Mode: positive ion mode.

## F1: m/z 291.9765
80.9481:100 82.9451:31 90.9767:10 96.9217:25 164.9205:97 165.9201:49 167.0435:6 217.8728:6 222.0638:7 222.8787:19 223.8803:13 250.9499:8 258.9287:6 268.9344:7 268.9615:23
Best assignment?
Likely inorganic or metal-containing ion. RT = 0.6 min

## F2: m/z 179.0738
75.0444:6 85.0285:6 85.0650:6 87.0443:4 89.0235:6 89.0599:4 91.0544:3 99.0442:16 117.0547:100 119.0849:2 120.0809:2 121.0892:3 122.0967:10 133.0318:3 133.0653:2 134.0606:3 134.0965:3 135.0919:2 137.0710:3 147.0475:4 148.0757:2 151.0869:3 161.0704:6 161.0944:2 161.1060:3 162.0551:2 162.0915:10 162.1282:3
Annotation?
Candidate ion formulas, none certain: C7H15O3S+ 0.83. The first would be C7H14O3S as [M+H]+. Assuming C7H15O3S+: fragment formulas: 147.0475 C6H11O2S+, 117.0547 C5H9O3+, 99.0442 C5H7O2+, 89.0235 C3H5O3+, 87.0443 C4H7O2+, 85.0650 C5H9O+, 85.0285 C4H5O2+, 75.0444 C3H7O2+. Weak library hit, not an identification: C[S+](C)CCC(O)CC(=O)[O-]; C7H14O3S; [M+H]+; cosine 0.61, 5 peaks. RT = 0.7 min

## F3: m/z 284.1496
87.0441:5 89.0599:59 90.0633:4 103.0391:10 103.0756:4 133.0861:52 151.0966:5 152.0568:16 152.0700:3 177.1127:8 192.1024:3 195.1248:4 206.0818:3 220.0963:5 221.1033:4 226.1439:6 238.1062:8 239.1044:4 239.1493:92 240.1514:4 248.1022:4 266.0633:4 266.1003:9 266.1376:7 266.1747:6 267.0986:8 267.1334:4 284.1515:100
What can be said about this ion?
Low-mass fragments fit 151.0966 C6H15O4+, 133.0861 C6H13O3+, 103.0391 C4H7O3+, 89.0599 C4H9O2+, 87.0441 C4H7O2+. Often a marker: 133.0861 (polyethylene glycol unit), 89.0599 (polyethylene glycol unit); isomers are possible. RT = 0.7 min

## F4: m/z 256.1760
80.9481:36 82.9451:13 87.0444:2 89.0599:100[C4H9O2+ (*CCOCCO)] 107.0705:2 115.0562:2 133.0861:72[C6H13O3+ (*CCOCCOCCO)] 138.9066:2 140.9034:3 151.0967:6[C6H15O4+ (*OCCOCCOCCO)] 177.1123:11[C8H17O4+ (*CCOCCOCCOCCO)] 195.1228:5[C8H19O5+ (*OCCOCCOCCOCCO)] 196.1335:1 197.1056:2 198.8621:2 238.0707:1 238.1075:1 239.1493:83[C10H23O6+ loss of NH3]
Best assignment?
Likely pentaethylene glycol, OCCOCCOCCOCCOCCO (C10H22O6, [M+NH4]+). Class: Organooxygen compounds. RT = 0.7 min.
Ranked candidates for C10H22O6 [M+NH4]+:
  pentaethylene glycol, OCCOCCOCCOCCOCCO (0.90)
  something else (0.10)

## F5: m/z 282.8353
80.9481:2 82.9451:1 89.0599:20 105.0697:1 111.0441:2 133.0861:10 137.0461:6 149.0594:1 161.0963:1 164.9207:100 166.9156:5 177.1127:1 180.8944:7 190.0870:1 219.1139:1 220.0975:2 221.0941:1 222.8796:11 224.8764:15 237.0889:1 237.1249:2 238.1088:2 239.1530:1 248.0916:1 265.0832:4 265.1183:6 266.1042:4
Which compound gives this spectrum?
Likely inorganic or metal-containing ion. RT = 0.8 min

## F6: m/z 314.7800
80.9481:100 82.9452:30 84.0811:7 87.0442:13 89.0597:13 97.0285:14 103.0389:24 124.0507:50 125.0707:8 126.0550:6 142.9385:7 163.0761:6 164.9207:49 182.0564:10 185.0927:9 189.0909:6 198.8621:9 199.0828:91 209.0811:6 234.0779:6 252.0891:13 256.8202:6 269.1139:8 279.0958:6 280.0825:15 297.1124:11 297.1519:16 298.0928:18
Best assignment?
Low-mass fragments fit 103.0389 C4H7O3+, 97.0285 C5H5O2+, 89.0597 C4H9O2+, 87.0442 C4H7O2+, 84.0811 C5H10N+. RT = 0.8 min

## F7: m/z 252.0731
97.0285:9[C5H5O2+ loss of C4H5N5O2] 104.1071:10 111.0443:8[C6H7O2+ loss of C3H3N5O2] 113.0235:12[C5H5O3+ loss of C4H5N5O] 127.0392:11[C6H7O3+ loss of C3H3N5O] 136.0620:80[C5H6N5+ loss of C4H4O4] 162.0779:90[C7H8N5+ loss of C2H2O4] 162.0913:14 164.0708:11 176.1073:10 177.1151:32 178.0859:13[C8H10N4O+•] 180.1022:20 188.0567:36[C8H6N5O+ loss of CH2O2 + H2O] 190.0857:13 192.0517:43[C7H6N5O2+ loss of C2H4O2] 192.1005:15 206.0670:31[C8H8N5O2+ loss of CH2O2] 206.0824:9 206.1163:22 207.0768:8 224.0927:12 234.0347:14 234.0620:24[C9H8N5O3+ loss of H2O] 234.0824:12 234.1110:35 235.1088:13 252.0727:100[precursor]
Which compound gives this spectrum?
[M+H]+ of C9H9N5O4; best candidate, uncertain: 2-(9H-purin-6-ylamino)butanedioic acid, O=C(O)CC(Nc1ncnc2[nH]cnc12)C(=O)O. Class: Carboxylic acids and derivatives. RT = 1.0 min.
Ranked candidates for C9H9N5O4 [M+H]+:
  2-(9H-purin-6-ylamino)butanedioic acid, O=C(O)CC(Nc1ncnc2[nH]cnc12)C(=O)O (0.69)
  something else (0.31)

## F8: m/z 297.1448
88.1122:6[C5H14N+] 89.1155:3 110.0601:3[C6H8NO+ loss of C8H13NO4] 162.0916:3[C10H12NO+ loss of C4H9NO4] 178.0865:3[C10H12NO2+ loss of C4H9NO3] 190.0866:4[C11H12NO2+ loss of C3H9NO3] 192.1016:3[C11H14NO2+ loss of C3H7NO3] 205.0973:3[C11H13N2O2+ loss of C3H8O3] 208.0972:3[C11H14NO3+ loss of C3H7NO2] 225.1348:5 233.0919:4[C12H13N2O3+ loss of C2H8O2] 234.0771:3[C12H12NO4+ loss of C2H9NO] 235.1092:5 236.0926:3[C12H14NO4+ loss of C2H7NO] 237.0873:4[C11H13N2O4+ loss of C3H8O] 237.1232:3[C12H17N2O3+ loss of C2H4O2] 251.1031:9[C12H15N2O4+ loss of C2H6O] 252.0872:4[C12H14NO5+ loss of C2H7N] 252.1340:4 253.1187:3[C12H17N2O4+ loss of C2H4O] 261.0885:6 261.1243:3[C14H17N2O3+ loss of 2 H2O] 262.0724:3 279.0980:24 279.1340:12[C14H19N2O4+ loss of H2O] 280.0807:6 280.1246:5 297.1458:100[precursor]
What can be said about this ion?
Tentative composition C14H21N2O5+. A better scan would help confirm this. RT = 1.2 min

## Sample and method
Source given for the study: Ocean Environmental Samples
MS platform: Q Exactive
Sample metadata: method: Q Exactive
Study: 220420 EcoHABMBARI0421 EnvMetabOrbi
Repository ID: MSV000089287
